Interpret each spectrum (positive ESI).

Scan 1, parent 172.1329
63.0094 9; 91.0537 15 (C7H7+ (C2H11NO2 lost)); 92.0549 8; 93.0680 11; 95.0846 27 (C7H11+ (C2H7NO2 lost))
95.1332 7; 108.0827 6; 109.1023 13; 110.0969 16 (C7H12N+ (C2H6O2 lost)); 115.0483 7
119.0869 31; 120.0872 8; 136.1111 12 (C9H14N+ (2 H2O lost)); 137.0965 78 (C9H13O+ (H2O + NH3 lost)); 138.1001 11
154.1231 100 (C9H16NO+ (H2O lost)); 155.1053 11 (C9H15O2+ (NH3 lost)); 155.1222 12
Identity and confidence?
[M+H]+ of C9H17NO2, probably gabapentin, NCC1(CC(=O)O)CCCCC1. Estimated probability 0.82. Retention time: 56 s.
Possible structures for C9H17NO2 [M+H]+ (probability): 0.82 gabapentin, NCC1(CC(=O)O)CCCCC1; 0.18 not listed

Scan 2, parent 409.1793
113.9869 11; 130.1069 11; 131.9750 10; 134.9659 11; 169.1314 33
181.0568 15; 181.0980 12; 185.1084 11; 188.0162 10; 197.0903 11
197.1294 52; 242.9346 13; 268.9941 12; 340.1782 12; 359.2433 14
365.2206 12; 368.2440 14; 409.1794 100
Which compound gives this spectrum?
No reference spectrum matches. No formula scored well. Retention time: 181 s.

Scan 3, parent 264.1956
103.0487 12; 107.0491 94 (C7H7O+); 107.0828 11; 108.0508 11; 117.0742 11
121.0653 16 (C8H9O+); 133.0644 100 (C9H9O+); 134.0674 23; 135.0814 10 (C9H11O+); 144.0643 11
145.0658 31; 149.0846 11; 159.0780 38; 160.0844 14; 163.0966 29
164.1103 13; 201.1261 14 (C14H17O+ (C2H9NO lost)); 246.1861 22 (C16H24NO+ (H2O lost))
Which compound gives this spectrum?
Ion C16H26NO2+, likely [M+H]+ of C16H25NO2; structure open. Estimated probability 0.87. Retention time: 188 s.
Possible structures for C16H25NO2 [M+H]+ (probability): 0.28 Desvenlafaxine, CN(C)CC(c1ccc(O)cc1)C1(O)CCCCC1; 0.72 not listed

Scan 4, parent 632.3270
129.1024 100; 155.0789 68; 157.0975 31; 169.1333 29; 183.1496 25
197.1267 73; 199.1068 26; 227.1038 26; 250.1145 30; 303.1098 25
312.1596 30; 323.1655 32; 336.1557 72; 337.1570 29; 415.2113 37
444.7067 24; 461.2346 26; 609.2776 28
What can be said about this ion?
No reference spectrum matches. No formula scored well. Retention time: 212 s.

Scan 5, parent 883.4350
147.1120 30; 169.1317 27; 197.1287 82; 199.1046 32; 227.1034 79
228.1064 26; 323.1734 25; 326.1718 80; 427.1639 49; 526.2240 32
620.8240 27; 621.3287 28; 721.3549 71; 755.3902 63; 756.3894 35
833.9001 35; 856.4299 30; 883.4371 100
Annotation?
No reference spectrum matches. No formula scored well. Retention time: 224 s.

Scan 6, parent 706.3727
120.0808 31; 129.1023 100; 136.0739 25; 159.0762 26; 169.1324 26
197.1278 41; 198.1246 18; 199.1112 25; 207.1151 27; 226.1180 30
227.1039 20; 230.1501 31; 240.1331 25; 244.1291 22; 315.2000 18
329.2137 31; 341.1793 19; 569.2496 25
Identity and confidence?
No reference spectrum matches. No formula scored well. Fragments with one fitting formula: 120.0808 C8H10N+. Commonly read as 120.0808 (phenylalanine immonium), though other structures fit. Retention time: 231 s.

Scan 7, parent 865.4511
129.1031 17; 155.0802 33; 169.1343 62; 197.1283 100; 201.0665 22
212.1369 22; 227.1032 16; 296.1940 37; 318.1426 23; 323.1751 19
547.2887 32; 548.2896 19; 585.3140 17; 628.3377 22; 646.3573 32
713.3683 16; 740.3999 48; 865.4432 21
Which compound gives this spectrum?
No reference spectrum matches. No formula scored well. Fragments with one fitting formula: 169.1343 C9H17N2O+. Retention time: 239 s.

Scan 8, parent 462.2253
95.0839 7 (C7H11+); 96.0897 7; 111.1148 8; 116.0154 23 (C4H6NOS+); 130.0479 11
137.1304 9; 142.0321 22 (C6H8NOS+); 144.0096 15; 162.0206 78 (C5H8NO3S+); 169.1005 8 (C13H13+)
179.0487 100; 187.0495 8 (C10H7N2O2+); 215.0475 17; 233.0568 42; 234.0584 12
245.0571 12; 251.7440 7; 308.0932 24
Annotation?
[M+H]+ of C20H35N3O7S; a weak lead is CCCCCCCCCC(=O)NC(CCC(=O)NC(CS)C(=O)NCC(=O)O)C(=O)O or something close to it. Likely class: Carboxylic acids and derivatives. Estimated probability 0.60. Retention time: 269 s.

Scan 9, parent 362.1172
93.0707 23 (C7H9+); 120.0808 42 (C8H10N+); 121.0862 19; 122.0953 11 (C8H12N+); 132.0491 10
146.1124 11; 149.0699 35 (C8H9N2O+ from *c1nc2ccc(OC)cc2[nH]1); 150.0892 100; 151.9310 10; 166.0874 38
168.1026 38 (C9H14NO2+); 195.0233 46; 211.1027 12; 283.1307 52; 284.1463 11
298.1572 34; 339.2286 13; 360.2426 14
Which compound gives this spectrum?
[M+H]+ of C17H19N3O4S, probably Omeprazole sulfone, COc1ccc2nc(S(=O)(=O)Cc3ncc(C)c(OC)c3C)[nH]c2c1. Estimated probability 0.81. Retention time: 284 s.
Possible structures for C17H19N3O4S [M+H]+ (probability): 0.81 Omeprazole sulfone, COc1ccc2nc(S(=O)(=O)Cc3ncc(C)c(OC)c3C)[nH]c2c1; 0.05 COc1c(C)cnc(CS(=O)(=O)c2nc3ccccc3n2OC)c1C; 0.04 COc1ccc2[nH]c(S(=O)Cc3ncc(C)c(OC)c3C)nc2c1O; 0.03 5-hydroxyomeprazole, COc1ccc2nc([S+]([O-])Cc3ncc(CO)c(OC)c3C)[nH]c2c1; 0.07 not listed

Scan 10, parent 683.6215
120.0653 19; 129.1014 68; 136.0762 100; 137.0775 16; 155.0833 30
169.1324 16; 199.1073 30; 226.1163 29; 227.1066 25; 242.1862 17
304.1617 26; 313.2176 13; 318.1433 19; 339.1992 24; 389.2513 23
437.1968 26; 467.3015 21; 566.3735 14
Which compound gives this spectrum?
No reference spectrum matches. No formula scored well. Fragments with one fitting formula: 136.0762 C8H10NO+, 120.0653 C4H10NO3+. Commonly read as 136.0762 (tyrosine immonium), though other structures fit. Retention time: 286 s.

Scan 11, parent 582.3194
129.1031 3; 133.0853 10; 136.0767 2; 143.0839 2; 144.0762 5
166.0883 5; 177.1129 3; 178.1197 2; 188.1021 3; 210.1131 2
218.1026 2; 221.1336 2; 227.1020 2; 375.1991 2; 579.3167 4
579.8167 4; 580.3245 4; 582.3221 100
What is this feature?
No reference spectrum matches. No formula scored well. Retention time: 296 s.

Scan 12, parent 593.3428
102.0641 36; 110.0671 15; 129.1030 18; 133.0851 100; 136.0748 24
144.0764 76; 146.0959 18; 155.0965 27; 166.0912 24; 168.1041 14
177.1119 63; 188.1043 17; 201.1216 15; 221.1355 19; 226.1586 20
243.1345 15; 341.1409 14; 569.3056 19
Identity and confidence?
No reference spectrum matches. No formula scored well. Fragments with one fitting formula: 146.0959 C10H12N+. Retention time: 300 s.

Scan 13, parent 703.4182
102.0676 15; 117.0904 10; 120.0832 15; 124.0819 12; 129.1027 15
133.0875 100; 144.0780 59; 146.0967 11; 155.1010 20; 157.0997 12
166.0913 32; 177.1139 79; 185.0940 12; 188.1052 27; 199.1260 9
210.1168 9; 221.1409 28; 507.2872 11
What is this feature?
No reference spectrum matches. No formula scored well. Fragments with one fitting formula: 146.0967 C10H12N+. Retention time: 314 s.

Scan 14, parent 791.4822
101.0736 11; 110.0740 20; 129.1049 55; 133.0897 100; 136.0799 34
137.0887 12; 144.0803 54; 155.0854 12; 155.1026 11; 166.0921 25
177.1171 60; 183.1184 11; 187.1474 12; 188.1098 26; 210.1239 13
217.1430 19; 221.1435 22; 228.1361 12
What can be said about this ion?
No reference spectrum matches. No formula scored well. Fragments with one fitting formula: 155.0854 C12H11+, 144.0803 C10H10N+. Retention time: 323 s.

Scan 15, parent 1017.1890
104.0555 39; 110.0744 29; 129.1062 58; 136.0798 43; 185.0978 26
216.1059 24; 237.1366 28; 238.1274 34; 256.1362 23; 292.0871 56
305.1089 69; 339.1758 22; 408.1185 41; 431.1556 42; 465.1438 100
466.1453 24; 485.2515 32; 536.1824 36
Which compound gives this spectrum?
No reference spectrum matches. No formula scored well. Retention time: 324 s.

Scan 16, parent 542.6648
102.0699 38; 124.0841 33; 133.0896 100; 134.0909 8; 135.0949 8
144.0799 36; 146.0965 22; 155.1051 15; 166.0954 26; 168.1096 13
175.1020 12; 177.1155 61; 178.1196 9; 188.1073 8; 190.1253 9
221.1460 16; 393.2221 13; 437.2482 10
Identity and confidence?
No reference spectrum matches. No formula scored well. Fragments with one fitting formula: 146.0965 C10H12N+. Retention time: 326 s.

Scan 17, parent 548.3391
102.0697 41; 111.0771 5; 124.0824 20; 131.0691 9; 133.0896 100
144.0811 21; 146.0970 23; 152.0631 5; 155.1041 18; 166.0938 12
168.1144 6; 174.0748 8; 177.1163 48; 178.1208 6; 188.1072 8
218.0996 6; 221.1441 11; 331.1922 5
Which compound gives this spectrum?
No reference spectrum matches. No formula scored well. Fragments with one fitting formula: 146.0970 C10H12N+, 144.0811 C10H10N+. Retention time: 326 s.

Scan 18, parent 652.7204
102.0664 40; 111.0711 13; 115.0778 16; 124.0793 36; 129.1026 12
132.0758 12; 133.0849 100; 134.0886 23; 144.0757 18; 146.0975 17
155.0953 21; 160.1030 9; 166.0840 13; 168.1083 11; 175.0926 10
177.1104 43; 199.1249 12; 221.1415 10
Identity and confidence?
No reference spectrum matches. No formula scored well. Retention time: 340 s.

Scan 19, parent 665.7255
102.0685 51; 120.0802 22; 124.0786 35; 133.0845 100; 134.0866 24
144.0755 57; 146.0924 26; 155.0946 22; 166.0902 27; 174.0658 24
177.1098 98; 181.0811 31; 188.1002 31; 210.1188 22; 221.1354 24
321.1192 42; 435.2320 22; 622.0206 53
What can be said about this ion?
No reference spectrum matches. No formula scored well. Fragments with one fitting formula: 144.0755 C5H10N3O2+, 120.0802 C8H10N+. Commonly read as 120.0802 (phenylalanine immonium), though other structures fit. Retention time: 341 s.

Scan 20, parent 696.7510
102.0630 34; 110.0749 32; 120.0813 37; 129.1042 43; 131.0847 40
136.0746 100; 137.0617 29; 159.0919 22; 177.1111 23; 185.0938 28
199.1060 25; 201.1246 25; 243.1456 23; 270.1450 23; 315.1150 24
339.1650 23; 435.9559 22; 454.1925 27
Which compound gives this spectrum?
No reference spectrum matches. No formula scored well. Fragments with one fitting formula: 120.0813 C8H10N+. Commonly read as 120.0813 (phenylalanine immonium), though other structures fit. Retention time: 346 s.

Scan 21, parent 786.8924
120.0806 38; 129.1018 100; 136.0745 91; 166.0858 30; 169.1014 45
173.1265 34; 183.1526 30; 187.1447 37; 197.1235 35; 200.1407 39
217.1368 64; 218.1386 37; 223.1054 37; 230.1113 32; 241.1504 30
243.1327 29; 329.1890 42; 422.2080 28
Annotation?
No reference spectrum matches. No formula scored well. Fragments with one fitting formula: 169.1014 C13H13+, 120.0806 C8H10N+. Commonly read as 120.0806 (phenylalanine immonium), though other structures fit. Retention time: 354 s.

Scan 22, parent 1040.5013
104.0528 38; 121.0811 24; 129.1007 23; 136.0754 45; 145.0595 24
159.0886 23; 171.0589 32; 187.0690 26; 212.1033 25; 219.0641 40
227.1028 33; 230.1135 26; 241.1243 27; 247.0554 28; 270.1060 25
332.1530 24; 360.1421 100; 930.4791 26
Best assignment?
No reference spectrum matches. No formula scored well. Fragments with one fitting formula: 145.0595 C5H9N2O3+. Retention time: 382 s.

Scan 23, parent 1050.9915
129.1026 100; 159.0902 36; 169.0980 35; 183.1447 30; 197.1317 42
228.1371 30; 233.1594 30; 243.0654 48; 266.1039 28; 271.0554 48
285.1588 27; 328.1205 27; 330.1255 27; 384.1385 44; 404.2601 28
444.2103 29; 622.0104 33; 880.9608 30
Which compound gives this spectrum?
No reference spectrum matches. No formula scored well. Retention time: 391 s.

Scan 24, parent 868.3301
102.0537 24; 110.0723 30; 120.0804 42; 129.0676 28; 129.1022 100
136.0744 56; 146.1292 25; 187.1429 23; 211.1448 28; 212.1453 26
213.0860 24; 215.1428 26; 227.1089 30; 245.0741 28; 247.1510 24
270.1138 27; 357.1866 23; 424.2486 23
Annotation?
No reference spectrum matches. No formula scored well. Fragments with one fitting formula: 146.1292 C6H16N3O+, 120.0804 C8H10N+, 102.0537 C4H8NO2+. Commonly read as 120.0804 (phenylalanine immonium), though other structures fit. Retention time: 391 s.

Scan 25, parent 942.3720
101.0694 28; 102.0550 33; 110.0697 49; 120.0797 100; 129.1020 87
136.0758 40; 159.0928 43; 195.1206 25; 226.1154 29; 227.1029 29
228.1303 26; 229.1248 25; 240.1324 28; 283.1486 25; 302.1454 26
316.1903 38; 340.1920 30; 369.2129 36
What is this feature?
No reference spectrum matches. No formula scored well. Fragments with one fitting formula: 102.0550 C4H8NO2+, 101.0694 C4H9N2O+. Retention time: 392 s.

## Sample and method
Species: Homo sapiens
Acquired on: maXis
Material: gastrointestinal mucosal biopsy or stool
Method: aqueous extract, maXis
Dataset: Human dataset
